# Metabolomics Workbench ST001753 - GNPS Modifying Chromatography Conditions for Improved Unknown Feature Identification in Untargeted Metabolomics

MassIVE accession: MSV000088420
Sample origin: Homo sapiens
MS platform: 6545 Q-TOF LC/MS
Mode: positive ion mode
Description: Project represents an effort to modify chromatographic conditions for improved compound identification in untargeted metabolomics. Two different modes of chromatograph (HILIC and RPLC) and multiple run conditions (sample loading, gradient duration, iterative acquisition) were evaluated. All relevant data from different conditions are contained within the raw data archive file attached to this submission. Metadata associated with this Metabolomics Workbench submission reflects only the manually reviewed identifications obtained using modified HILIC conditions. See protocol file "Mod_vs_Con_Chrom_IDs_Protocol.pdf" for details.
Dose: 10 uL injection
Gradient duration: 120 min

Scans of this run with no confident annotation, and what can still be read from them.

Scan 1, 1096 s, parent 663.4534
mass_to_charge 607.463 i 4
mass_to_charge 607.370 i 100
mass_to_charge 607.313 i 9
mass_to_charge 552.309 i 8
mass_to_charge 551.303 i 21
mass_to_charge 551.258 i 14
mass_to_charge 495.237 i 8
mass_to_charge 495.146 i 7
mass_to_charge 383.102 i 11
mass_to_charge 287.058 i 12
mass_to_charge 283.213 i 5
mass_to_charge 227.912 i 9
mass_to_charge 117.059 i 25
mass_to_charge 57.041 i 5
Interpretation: Best ion formula, uncertain: C42H64O4P+. This scan alone may not settle the call.

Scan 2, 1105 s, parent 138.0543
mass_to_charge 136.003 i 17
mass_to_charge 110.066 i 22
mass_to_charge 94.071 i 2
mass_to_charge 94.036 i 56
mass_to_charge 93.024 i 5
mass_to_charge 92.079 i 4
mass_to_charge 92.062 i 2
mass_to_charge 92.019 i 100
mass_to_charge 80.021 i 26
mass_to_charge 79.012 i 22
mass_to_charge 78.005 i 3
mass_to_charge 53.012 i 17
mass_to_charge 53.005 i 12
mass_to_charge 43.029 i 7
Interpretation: Best ion formula, uncertain: C7H8NO2+. Much of the strong signal is not assigned to this ion.

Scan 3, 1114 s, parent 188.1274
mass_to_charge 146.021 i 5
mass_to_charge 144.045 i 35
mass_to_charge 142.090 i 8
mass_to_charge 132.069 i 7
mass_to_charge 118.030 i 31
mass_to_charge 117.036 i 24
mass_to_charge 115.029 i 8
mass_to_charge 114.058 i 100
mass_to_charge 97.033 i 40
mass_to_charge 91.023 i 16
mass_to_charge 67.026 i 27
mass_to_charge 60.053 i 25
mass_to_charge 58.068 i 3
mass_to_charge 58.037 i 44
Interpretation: Best ion formula, uncertain: C9H18NO3+. Much of the strong signal is not assigned to this ion.

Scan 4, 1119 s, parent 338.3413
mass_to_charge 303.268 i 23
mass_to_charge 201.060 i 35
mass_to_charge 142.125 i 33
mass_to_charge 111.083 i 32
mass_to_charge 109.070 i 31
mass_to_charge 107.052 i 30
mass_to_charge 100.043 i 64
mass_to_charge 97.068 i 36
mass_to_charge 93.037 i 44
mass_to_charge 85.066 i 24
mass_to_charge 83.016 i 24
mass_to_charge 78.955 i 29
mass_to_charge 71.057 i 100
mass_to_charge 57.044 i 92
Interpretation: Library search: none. No formula scored well. By mass alone: 85.066 C5H9O+, 57.044 C2H5N2+.

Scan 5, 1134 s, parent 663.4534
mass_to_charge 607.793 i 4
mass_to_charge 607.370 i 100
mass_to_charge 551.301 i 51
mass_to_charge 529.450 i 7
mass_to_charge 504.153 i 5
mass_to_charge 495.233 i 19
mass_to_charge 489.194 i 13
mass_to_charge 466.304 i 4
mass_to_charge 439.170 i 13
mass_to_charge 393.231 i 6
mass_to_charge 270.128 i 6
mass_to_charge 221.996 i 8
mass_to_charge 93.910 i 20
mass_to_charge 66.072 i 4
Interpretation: Best ion formula, uncertain: C42H64O4P+. This scan alone may not settle the call. Much of the strong signal is not assigned to this ion.

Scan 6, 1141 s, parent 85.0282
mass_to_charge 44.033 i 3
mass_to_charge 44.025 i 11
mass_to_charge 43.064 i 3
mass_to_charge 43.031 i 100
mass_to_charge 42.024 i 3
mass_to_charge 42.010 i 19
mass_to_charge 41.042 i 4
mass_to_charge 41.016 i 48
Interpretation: Best ion formula, uncertain: C4H5O2+. Much of the strong signal is not assigned to this ion.

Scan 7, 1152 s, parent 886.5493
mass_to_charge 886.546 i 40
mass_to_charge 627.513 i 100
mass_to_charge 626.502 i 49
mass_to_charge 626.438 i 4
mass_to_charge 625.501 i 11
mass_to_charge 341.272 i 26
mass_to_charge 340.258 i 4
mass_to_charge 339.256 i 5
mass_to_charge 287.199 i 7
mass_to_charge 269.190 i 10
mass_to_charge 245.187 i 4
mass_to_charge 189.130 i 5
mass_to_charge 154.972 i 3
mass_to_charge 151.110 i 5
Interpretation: A weak lead: PI 36:2, C45H83O13P, [M+Na]+. The selected precursor is its M+1 isotope peak. Estimated probability 0.63.

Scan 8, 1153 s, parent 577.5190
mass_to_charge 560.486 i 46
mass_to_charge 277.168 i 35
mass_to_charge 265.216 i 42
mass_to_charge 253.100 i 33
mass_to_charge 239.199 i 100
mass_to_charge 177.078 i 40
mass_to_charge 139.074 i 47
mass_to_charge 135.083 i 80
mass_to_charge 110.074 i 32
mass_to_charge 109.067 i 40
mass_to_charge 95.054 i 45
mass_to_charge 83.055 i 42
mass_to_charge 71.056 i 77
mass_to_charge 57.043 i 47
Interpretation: Best ion formula, uncertain: C37H69O4+. This scan alone may not settle the call.

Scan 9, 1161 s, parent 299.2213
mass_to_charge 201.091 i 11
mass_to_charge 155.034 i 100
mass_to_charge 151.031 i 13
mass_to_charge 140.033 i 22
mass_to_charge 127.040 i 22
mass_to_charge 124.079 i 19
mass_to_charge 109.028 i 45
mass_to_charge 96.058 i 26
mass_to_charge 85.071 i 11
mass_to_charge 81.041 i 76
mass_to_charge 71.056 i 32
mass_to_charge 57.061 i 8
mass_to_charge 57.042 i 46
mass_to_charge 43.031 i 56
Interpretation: Composition C17H31O4+; not identified further. This scan alone may not settle the call. Much of the strong signal is not assigned to this ion.

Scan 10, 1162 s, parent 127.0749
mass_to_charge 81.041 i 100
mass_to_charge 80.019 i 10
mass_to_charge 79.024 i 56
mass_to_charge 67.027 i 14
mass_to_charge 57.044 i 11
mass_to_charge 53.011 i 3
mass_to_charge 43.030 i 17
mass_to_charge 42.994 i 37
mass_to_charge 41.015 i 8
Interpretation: Best ion formula, uncertain: C7H11O2+. This scan alone may not settle the call. Much of the strong signal is not assigned to this ion.

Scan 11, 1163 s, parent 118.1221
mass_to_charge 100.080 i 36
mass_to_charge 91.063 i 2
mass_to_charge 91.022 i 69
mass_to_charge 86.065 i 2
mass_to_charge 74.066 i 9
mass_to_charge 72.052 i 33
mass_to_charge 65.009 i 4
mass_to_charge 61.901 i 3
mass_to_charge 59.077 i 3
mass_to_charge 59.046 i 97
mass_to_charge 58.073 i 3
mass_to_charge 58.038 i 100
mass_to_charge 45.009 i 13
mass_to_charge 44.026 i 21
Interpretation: Composition C6H16NO+; not identified further. Much of the strong signal is not assigned to this ion.

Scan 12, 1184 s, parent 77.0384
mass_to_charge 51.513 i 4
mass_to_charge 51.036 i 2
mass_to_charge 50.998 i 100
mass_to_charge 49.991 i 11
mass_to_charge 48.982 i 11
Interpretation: Best ion formula, uncertain: C6H5+. Much of the strong signal is not assigned to this ion.

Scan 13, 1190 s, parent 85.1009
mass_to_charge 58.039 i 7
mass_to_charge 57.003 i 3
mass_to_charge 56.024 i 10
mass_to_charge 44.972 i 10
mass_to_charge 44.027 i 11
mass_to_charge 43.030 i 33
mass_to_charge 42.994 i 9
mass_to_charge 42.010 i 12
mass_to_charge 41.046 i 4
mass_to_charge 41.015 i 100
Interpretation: Best ion formula, uncertain: C6H13+. Much of the strong signal is not assigned to this ion.

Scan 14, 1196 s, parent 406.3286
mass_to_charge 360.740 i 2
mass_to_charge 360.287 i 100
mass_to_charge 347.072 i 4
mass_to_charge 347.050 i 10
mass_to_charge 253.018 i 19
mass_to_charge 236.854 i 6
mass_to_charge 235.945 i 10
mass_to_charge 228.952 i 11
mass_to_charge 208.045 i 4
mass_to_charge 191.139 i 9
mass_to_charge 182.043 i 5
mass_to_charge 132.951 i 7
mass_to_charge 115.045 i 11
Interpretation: Best ion formula, uncertain: C25H44NO3+.

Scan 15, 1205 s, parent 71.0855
mass_to_charge 55.082 i 9
mass_to_charge 55.055 i 98 ann C4H7+
mass_to_charge 44.057 i 4
mass_to_charge 44.048 i 17
mass_to_charge 42.034 i 66
mass_to_charge 41.061 i 4
mass_to_charge 41.038 i 100 ann C3H5+
Interpretation: Composition C5H11+; not identified further. Estimated probability 1.00.

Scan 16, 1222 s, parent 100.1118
mass_to_charge 83.085 i 17 ann C6H11+
mass_to_charge 82.065 i 85
mass_to_charge 81.115 i 10
mass_to_charge 72.080 i 99 ann C4H10N+
mass_to_charge 71.049 i 27
mass_to_charge 67.041 i 14
mass_to_charge 58.064 i 17 ann C3H8N+
mass_to_charge 57.059 i 2
mass_to_charge 57.051 i 6
mass_to_charge 56.049 i 43 ann C3H6N+
mass_to_charge 55.054 i 100 ann C4H7+
mass_to_charge 44.050 i 48 ann C2H6N+
mass_to_charge 42.058 i 2
mass_to_charge 42.034 i 38 ann C2H4N+
Interpretation: C6H14N+; most likely C6H13N as [M+H]+. No structure assigned. Estimated probability 0.84.
Possible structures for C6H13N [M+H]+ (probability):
  Cyclohexylamine, NC1CCCCC1: 0.04
  4-Methylpiperidine, CC1CCNCC1: 0.04
  Hexamethyleneimine, C1CCCNCC1: 0.04
  none of these: 0.88

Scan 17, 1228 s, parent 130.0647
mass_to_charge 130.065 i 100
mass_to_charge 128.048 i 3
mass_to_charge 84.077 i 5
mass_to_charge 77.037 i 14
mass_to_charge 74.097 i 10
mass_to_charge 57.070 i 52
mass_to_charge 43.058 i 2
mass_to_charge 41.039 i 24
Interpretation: Best ion formula, uncertain: C9H8N+. This scan alone may not settle the call.

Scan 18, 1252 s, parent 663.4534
mass_to_charge 663.454 i 100 ann C42H64O4P+ (precursor)
mass_to_charge 647.349 i 24
mass_to_charge 644.960 i 10
mass_to_charge 607.390 i 88 ann C38H56O4P+
mass_to_charge 551.328 i 38 ann C34H48O4P+
mass_to_charge 551.256 i 8
mass_to_charge 496.269 i 6
mass_to_charge 495.268 i 11 ann C30H40O4P+
mass_to_charge 420.050 i 11
mass_to_charge 353.225 i 10
mass_to_charge 249.056 i 11
mass_to_charge 182.076 i 8
mass_to_charge 153.086 i 24
mass_to_charge 57.071 i 15 ann C4H9+
Interpretation: C42H64O4P+; most likely C42H63O4P as [M+H]+. No structure assigned. Class: Organic phosphoric acids and derivatives. Estimated probability 0.83.
Possible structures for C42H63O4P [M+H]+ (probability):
  Tris(2,4-di-tert-butylphenyl)phosphate, CC(C)(C)c1ccc(OP(=O)(Oc2ccc(C(C)(C)C)cc2C(C)(C)C)Oc2ccc(C(C)(C)C)cc2C(C)(C)C)c(C(C)(C)C)c1: 0.39
  CC(C)(C)c1cc(OP(=O)(Oc2ccc(C(C)(C)C)cc2C(C)(C)C)Oc2ccc(C(C)(C)C)cc2C(C)(C)C)cc(C(C)(C)C)c1: 0.05
  tris[3,5-di(butan-2-yl)phenyl] phosphate, CCC(C)c1cc(OP(=O)(Oc2cc(C(C)CC)cc(C(C)CC)c2)Oc2cc(C(C)CC)cc(C(C)CC)c2)cc(C(C)CC)c1: 0.03
  none of these: 0.53

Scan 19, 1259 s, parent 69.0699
mass_to_charge 53.037 i 12
mass_to_charge 42.033 i 18
mass_to_charge 41.070 i 5
mass_to_charge 41.039 i 100 ann C3H5+
Interpretation: Best ion formula, uncertain: C5H9+. This scan alone may not settle the call. Estimated probability 0.86.
Possible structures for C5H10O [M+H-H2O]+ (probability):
  2-methyl-3-buten-2-ol, C=CC(C)(C)O: 0.17
  PRENOL, CC(C)=CCO: 0.03
  none of these: 0.80

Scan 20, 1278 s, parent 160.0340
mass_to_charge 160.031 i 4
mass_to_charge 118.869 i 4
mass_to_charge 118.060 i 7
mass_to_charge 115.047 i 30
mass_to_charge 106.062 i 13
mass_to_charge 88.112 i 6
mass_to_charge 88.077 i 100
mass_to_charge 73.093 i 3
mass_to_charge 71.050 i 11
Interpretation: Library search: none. No formula scored well.

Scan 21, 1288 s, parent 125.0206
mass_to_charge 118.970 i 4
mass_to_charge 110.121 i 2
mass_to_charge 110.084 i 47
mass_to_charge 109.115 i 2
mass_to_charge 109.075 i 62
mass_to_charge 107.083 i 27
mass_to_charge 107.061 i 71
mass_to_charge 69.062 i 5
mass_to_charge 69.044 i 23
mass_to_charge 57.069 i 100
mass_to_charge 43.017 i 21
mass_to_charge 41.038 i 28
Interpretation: Best ion formula, uncertain: C4H6NaO3+. Another ion of the same compound would help confirm this. Much of the strong signal is not assigned to this ion.

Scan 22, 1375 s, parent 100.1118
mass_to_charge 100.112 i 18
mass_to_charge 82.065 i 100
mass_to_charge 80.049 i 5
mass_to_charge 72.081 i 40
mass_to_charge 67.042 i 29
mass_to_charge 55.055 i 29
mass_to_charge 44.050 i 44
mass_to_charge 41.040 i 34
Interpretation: C6H14N+; most likely C6H13N as [M+H]+. No structure assigned. Much of the strong signal is not assigned to this ion.

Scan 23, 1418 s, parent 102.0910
mass_to_charge 102.092 i 35 ann C5H12NO+ (precursor)
mass_to_charge 59.073 i 17
mass_to_charge 58.065 i 100 ann C3H8N+
mass_to_charge 44.063 i 2
mass_to_charge 44.049 i 15 ann C2H6N+
Interpretation: [M]+ of C5H12NO; probably Glycine betaine aldehyde, C[N+](C)(C)CC=O or a near isomer. Estimated probability 0.80.
Possible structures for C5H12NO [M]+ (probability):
  Glycine betaine aldehyde, C[N+](C)(C)CC=O: 0.50
  none of these: 0.50

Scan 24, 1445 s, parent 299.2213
mass_to_charge 282.114 i 7
mass_to_charge 163.054 i 45
mass_to_charge 162.052 i 22
mass_to_charge 160.032 i 16
mass_to_charge 156.942 i 2
mass_to_charge 155.077 i 8
mass_to_charge 127.072 i 30
mass_to_charge 109.060 i 3
mass_to_charge 85.098 i 4
mass_to_charge 81.108 i 4
mass_to_charge 81.070 i 100 ann C6H9+
mass_to_charge 71.085 i 18 ann C5H11+
mass_to_charge 57.070 i 24 ann C4H9+
Interpretation: C17H31O4+; most likely C17H30O4 as [M+H]+. No structure assigned. This scan alone may not settle the call. Estimated probability 0.87.
Possible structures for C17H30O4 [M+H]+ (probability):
  2-(7-methyloctoxycarbonyl)cyclohexane-1-carboxylic acid, CC(C)CCCCCCOC(=O)C1CCCCC1C(=O)O (in silico): 0.06
  Mono-isononyl-cyclohexane-1,2-dicarboxylate, CCCCC(C)CCCOC(=O)C1CCCCC1C(=O)O: 0.04
  none of these: 0.90

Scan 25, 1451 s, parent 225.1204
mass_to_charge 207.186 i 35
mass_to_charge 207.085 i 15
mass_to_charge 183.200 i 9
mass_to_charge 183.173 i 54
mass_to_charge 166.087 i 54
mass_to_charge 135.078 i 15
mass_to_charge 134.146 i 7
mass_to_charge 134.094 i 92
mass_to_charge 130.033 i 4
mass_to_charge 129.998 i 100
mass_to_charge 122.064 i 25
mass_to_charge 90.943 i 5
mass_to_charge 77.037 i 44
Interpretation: Composition C9H18N2NaO3+; not identified further. Another ion of the same compound would help confirm this.

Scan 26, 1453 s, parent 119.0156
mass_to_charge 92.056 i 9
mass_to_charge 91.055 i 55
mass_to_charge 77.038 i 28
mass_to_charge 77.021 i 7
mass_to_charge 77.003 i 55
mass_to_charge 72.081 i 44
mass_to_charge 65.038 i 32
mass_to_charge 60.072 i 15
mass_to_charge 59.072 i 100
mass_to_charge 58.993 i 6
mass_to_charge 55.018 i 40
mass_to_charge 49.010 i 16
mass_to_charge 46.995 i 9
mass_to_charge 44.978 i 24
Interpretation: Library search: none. No formula scored well. By mass alone: 55.018 C3H3O+.

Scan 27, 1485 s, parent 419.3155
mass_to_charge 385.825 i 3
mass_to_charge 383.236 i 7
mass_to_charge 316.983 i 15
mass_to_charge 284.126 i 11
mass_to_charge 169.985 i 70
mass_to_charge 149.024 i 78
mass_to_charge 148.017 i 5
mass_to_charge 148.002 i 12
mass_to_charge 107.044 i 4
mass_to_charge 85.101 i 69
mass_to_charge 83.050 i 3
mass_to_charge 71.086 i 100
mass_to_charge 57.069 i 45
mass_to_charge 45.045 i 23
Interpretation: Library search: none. No formula scored well. By mass alone: 85.101 C6H13+, 71.086 C5H11+, 57.069 C4H9+.

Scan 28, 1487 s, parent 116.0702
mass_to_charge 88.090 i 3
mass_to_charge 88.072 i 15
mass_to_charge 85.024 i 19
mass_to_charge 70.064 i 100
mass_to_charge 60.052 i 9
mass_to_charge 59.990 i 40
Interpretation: Composition C5H10NO2+; not identified further. This scan alone may not settle the call.

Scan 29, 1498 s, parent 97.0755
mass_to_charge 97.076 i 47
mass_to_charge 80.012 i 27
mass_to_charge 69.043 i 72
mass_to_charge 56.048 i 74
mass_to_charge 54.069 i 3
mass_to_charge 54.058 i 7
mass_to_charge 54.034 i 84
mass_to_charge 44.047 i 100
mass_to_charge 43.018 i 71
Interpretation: Best ion formula, uncertain: C5H9N2+. Much of the strong signal is not assigned to this ion.
